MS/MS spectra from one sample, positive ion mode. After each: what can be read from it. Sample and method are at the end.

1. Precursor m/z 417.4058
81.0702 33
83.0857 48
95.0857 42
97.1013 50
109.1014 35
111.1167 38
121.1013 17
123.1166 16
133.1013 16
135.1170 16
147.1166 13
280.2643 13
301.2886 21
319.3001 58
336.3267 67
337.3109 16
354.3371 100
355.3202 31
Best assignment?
Fragments with one fitting formula: 147.1166 C11H15+, 135.1170 C10H15+, 123.1166 C9H15+, 121.1013 C9H13+, 111.1167 C8H15+, 109.1014 C8H13+, 97.1013 C7H13+, 95.0857 C7H11+, 83.0857 C6H11+, 81.0702 C6H9+. Formula: undetermined. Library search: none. Observed at 359 s.

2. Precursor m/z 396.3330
81.0701 2
85.1014 5 C6H13+
87.0440 2
89.0598 100 C4H9O2+
95.0858 3
107.0701 2
131.0703 2
133.0860 77
149.0238 4
151.0964 5 C6H15O4+
177.1120 11 C8H17O4+
195.1229 6 C8H19O5+
239.1490 92 C10H23O6+
333.2417 3
379.3091 9
What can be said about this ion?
Tentatively 2-[2-[2-[2-(2-decoxyethoxy)ethoxy]ethoxy]ethoxy]ethanol, CCCCCCCCCCOCCOCCOCCOCCOCCO or a related isomer (C20H42O6, [M+NH4]+). Class: Organooxygen compounds. Confidence 0.57. Observed at 360 s.
Ranked candidates for C20H42O6 [M+NH4]+: 2-[2-[2-[2-(2-decoxyethoxy)ethoxy]ethoxy]ethoxy]ethanol, CCCCCCCCCCOCCOCCOCCOCCOCCO: 0.57 | CCCCC(C)CCCCOCCOCCOCCOCCOCCO: 0.06 | CCCCCC(CCC)COCCOCCOCCOCCOCCO: 0.04 | none of these: 0.33

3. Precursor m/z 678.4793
85.1013 16 C6H13+
87.0440 17 C4H7O2+
89.0598 100 C4H9O2+
121.0649 10 C8H9O+
131.0707 11 C6H11O3+
133.0861 58
147.0806 9 C10H11O+
149.0960 8 C10H13O+
163.1116 6 C11H15O+
165.0908 6 C10H13O2+
175.0964 7 C8H15O4+
177.1124 14 C8H17O4+
209.1167 4 C12H17O3+
221.1371 5 C10H21O5+
247.2054 22 C17H27O+
291.2323 32 C19H31O2+
335.2556 4
661.4493 5 C35H65O11+
Annotation?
Tentatively CCCCCCCCCc1ccc(OCCOCCOCCOCCOCCOCCOCCOCCOCCOCCO)cc1 or a related isomer (C35H64O11, [M+NH4]+). Class: Phenol ethers. Confidence 0.52. Observed at 369 s.
Ranked candidates for C35H64O11 [M+NH4]+: CCCCCCCCCc1ccc(OCCOCCOCCOCCOCCOCCOCCOCCOCCOCCO)cc1: 0.18 | CCCCCCC(C)(C)c1ccc(OCCOCCOCCOCCOCCOCCOCCOCCOCCOCCO)cc1: 0.14 | CC(C)CC(C)CC(C)c1ccc(OCCOCCOCCOCCOCCOCCOCCOCCOCCOCCO)cc1: 0.06 | none of these: 0.62

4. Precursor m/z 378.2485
81.0702 4
87.0445 2
89.0598 7 C4H9O2+
95.0858 4 C7H11+
109.1012 3
111.0081 3
129.0183 100 C5H5O4+
133.0866 4
139.0030 5
151.0967 7 C6H15O4+
157.0138 6 C6H5O5+
185.0810 63 C9H13O4+
195.1228 3
211.2059 7 C14H27O+
259.1538 19 C13H23O5+
What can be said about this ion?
[M+NH4]+ of C18H32O7; best candidate, uncertain: Tributyl citrate, CCCCOC(=O)CC(O)(CC(=O)OCCCC)C(=O)OCCCC. Class: Carboxylic acids and derivatives. Confidence 0.69. Observed at 364 s.
Ranked candidates for C18H32O7 [M+NH4]+: Tributyl citrate, CCCCOC(=O)CC(O)(CC(=O)OCCCC)C(=O)OCCCC: 0.69 | tris(2-methylpropyl) 2-hydroxypropane-1,2,3-tricarboxylate, CC(C)COC(=O)CC(O)(CC(=O)OCC(C)C)C(=O)OCC(C)C: 0.05 | dibutyl 2-(1-butylperoxyethenyl)-2-hydroxybutanedioate, C=C(OOCCCC)C(O)(CC(=O)OCCCC)C(=O)OCCCC: 0.03 | none of these: 0.23

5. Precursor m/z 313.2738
81.0701 39 C6H9+
83.0857 29 C6H11+
95.0856 44 C7H11+
97.1012 31 C7H13+
98.9842 100
109.1012 28 C8H13+
119.0854 16 C9H11+
121.1012 20 C9H13+
123.1168 21 C9H15+
133.1013 20
135.1168 16 C10H15+
147.1167 18 C11H15+
149.1327 17 C11H17+
161.1328 17 C12H17+
163.1484 15 C12H19+
175.1482 15
245.2266 53 C18H29+
263.2371 46 C18H31O+
Identity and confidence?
Ion formula C19H37O3+; adduct and structure open. Class: Fatty Acyls. Confidence 1.00. Observed at 355 s.

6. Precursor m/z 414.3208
81.0704 3
85.1013 18 C6H13+
89.0599 55
93.0700 10 C7H9+
95.0858 3
109.1012 4
121.0649 77 C8H9O+
133.0860 30
147.0808 6 C10H11O+
165.0912 50 C10H13O2+
177.1123 5
183.1020 4 C10H15O3+
209.1177 11 C12H17O3+
227.1280 3
247.2055 7
271.1543 100 C14H23O5+
291.2325 9
397.2962 9 C23H41O5+
Which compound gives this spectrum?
Likely formula C23H40O5 ([M+NH4]+, ion C23H44NO5+). Confidence 1.00. Observed at 371 s.
Ranked candidates for C23H40O5 [M+NH4]+: CCCCCCC(C)(C)c1ccc(OCCOCCOCCOCCO)cc1: 0.30 | none of these: 0.70

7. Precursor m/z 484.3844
85.1013 14 C6H13+
87.0443 6 C4H7O2+
89.0598 100 C4H9O2+
95.0856 3
109.1015 3
117.0911 4
121.1018 3
133.0859 69
135.1165 2
177.1123 16 C8H17O4+
195.1223 2
221.1379 3
239.1486 3
283.1744 5 C12H27O7+
295.8049 2
327.2012 30 C14H31O8+
439.2501 3
467.3582 5 C24H51O8+
What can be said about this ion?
Tentatively CCCCCCCCCCOCCOCCOCCOCCOCCOCCOCCO or a related isomer (C24H50O8, [M+NH4]+). Class: Organooxygen compounds. Confidence 0.63. Observed at 360 s.
Ranked candidates for C24H50O8 [M+NH4]+: CCCCCCCCCCOCCOCCOCCOCCOCCOCCOCCO: 0.63 | none of these: 0.37

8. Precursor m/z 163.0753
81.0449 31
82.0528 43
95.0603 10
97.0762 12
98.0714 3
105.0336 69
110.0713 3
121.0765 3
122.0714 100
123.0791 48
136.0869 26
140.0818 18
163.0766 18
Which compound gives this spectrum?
Ion formula C10H11O2+; adduct and structure open. Observed at 362 s.

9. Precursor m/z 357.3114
81.0702 5 C6H9+
91.0543 17 C7H7+
91.8879 7
95.0857 7 C7H11+
101.0711 71 C4H9N2O+
102.0550 100 C4H8NO2+
105.0336 41 C7H5O+
107.0489 6 C7H7O+
117.0699 26 C9H9+
119.0815 53 C4H11N2O2+
205.1038 5
219.1170 11
235.1122 27
237.1285 5
262.1226 4
282.2792 6 C18H36NO+
357.3100 15 C20H41N2O3+ (precursor)
Identity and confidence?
Tentatively 4-amino-2-(hexadecanoylamino)butanoic acid, CCCCCCCCCCCCCCCC(=O)NC(CCN)C(=O)O or a related isomer (C20H40N2O3, [M+H]+). Class: Carboxylic acids and derivatives. Confidence 0.62. Observed at 373 s.
Ranked candidates for C20H40N2O3 [M+H]+: 4-amino-2-(hexadecanoylamino)butanoic acid, CCCCCCCCCCCCCCCC(=O)NC(CCN)C(=O)O: 0.62 | none of these: 0.38

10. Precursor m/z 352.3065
81.0702 2
85.1013 6 C6H13+
87.0441 2
89.0598 85
95.0856 3
107.0705 7 C4H11O3+
133.0860 44
149.0235 18
151.0968 7 C6H15O4+
177.1124 9
195.1228 100 C8H19O5+
335.2785 9 C18H39O5+
What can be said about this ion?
Likely formula C18H38O5 ([M+NH4]+, ion C18H42NO5+). Class: Organooxygen compounds. This scan alone may not settle the call. Confidence 0.89. Observed at 359 s.
Ranked candidates for C18H38O5 [M+NH4]+: 2-[2-[2-(2-decoxyethoxy)ethoxy]ethoxy]ethanol, CCCCCCCCCCOCCOCCOCCOCCO: 0.33 | 2-[2-[2-[2-(8-methylnonoxy)ethoxy]ethoxy]ethoxy]ethanol, CC(C)CCCCCCCOCCOCCOCCOCCO: 0.04 | none of these: 0.63

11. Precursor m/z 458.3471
85.1013 26 C6H13+
87.0442 8 C4H7O2+
89.0598 100
93.0699 12 C7H9+
121.0649 93 C8H9O+
133.0860 68
147.0807 11 C10H11O+
149.0963 4 C10H13O+
163.1117 9 C11H15O+
165.0913 56 C10H13O2+
177.1119 8
209.1174 19 C12H17O3+
227.1277 6 C12H19O4+
247.2057 23 C17H27O+
271.1537 4
291.2324 26
315.1806 95 C16H27O6+
441.3212 31 C25H45O6+
Best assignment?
Tentatively CCCCCCCCCc1ccc(OCCOCCOCCOCCOCCO)cc1 or a related isomer (C25H44O6, [M+NH4]+). Class: Benzene and substituted derivatives. Confidence 0.51. Observed at 371 s.
Ranked candidates for C25H44O6 [M+NH4]+: CCCCCCC(C)(C)c1ccc(OCCOCCOCCOCCOCCO)cc1: 0.28 | CCCCCCCCCc1ccc(OCCOCCOCCOCCOCCO)cc1: 0.14 | none of these: 0.58

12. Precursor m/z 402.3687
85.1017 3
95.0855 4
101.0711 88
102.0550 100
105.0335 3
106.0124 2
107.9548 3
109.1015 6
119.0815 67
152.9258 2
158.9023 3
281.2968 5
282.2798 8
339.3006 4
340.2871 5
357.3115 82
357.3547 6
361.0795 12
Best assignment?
Precursor loses C2H7N to 357.3115. Ranked ion formulas (unconfirmed): C22H48N3O3+ (score 0.63, explains 78%). The first would be C22H47N3O3 as [M+H]+. Assuming C22H48N3O3+: peaks explained: 357.3115 C20H41N2O3+, 282.2798 C18H36NO+, 281.2968 C18H37N2+, 119.0815 C4H11N2O2+, 109.1015 C8H13+, 102.0550 C4H8NO2+, 101.0711 C4H9N2O+. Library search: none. Observed at 373 s.

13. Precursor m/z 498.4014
87.0440 4
89.0598 100 C4H9O2+
133.0860 74
177.1123 19 C8H17O4+
221.1386 3
239.1474 3
283.1744 4
327.2016 46 C14H31O8+
What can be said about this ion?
Tentatively CCCCCCCCCCCOCCOCCOCCOCCOCCOCCOCCO or a related isomer (C25H52O8, [M+NH4]+). Class: Organooxygen compounds. Confidence 0.54. Observed at 367 s.
Ranked candidates for C25H52O8 [M+NH4]+: CCCCCCCCCCCOCCOCCOCCOCCOCCOCCOCCO: 0.54 | none of these: 0.46

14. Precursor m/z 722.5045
85.1012 14 C6H13+
87.0442 24 C4H7O2+
89.0598 100 C4H9O2+
105.0018 2
121.0651 16 C8H9O+
131.0704 7 C6H11O3+
133.0860 57
147.0809 11 C10H11O+
149.0966 6 C10H13O+
163.1118 4 C11H15O+
165.0915 7 C10H13O2+
177.1127 9 C8H17O4+
181.9348 3
242.0871 3
247.2059 16 C17H27O+
291.2318 27 C19H31O2+
399.8111 3
526.5187 3
Which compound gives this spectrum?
Tentatively CCCCCCCCCc1ccc(OCCOCCOCCOCCOCCOCCOCCOCCOCCOCCOCCO)cc1 or a related isomer (C37H68O12, [M+NH4]+). Class: Phenol ethers. Confidence 0.52. Observed at 368 s.
Ranked candidates for C37H68O12 [M+NH4]+: CCCCCCCCCc1ccc(OCCOCCOCCOCCOCCOCCOCCOCCOCCOCCOCCO)cc1: 0.37 | CCCCCCC(C)(C)c1ccc(OCCOCCOCCOCCOCCOCCOCCOCCOCCOCCOCCO)cc1: 0.11 | CCC(C)CCC(CC)c1ccc(OCCOCCOCCOCCOCCOCCOCCOCCOCCOCCOCCO)cc1: 0.06 | none of these: 0.46

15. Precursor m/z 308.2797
83.0857 4 C6H11+
85.1013 41 C6H13+
89.0598 85
98.9842 6
99.1169 2
107.0704 4 C4H11O3+
133.0860 27
151.0966 100 C6H15O4+
291.2531 33 C16H35O4+
What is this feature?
Tentatively 2-[2-(2-decoxyethoxy)ethoxy]ethanol, CCCCCCCCCCOCCOCCOCCO or a related isomer (C16H34O4, [M+NH4]+). Class: Organooxygen compounds. Confidence 0.56. Observed at 357 s.
Ranked candidates for C16H34O4 [M+NH4]+: 2-[2-(2-decoxyethoxy)ethoxy]ethanol, CCCCCCCCCCOCCOCCOCCO: 0.56 | 2-[2-[2-(8-methylnonoxy)ethoxy]ethoxy]ethanol, CC(C)CCCCCCCOCCOCCOCCO: 0.11 | none of these: 0.33

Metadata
Instrument: Q Exactive
Study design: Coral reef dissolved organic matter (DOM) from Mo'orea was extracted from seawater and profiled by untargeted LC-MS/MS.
Run type: blank
Method: Q Exactive LC-MS/MS, PPL extract
Project: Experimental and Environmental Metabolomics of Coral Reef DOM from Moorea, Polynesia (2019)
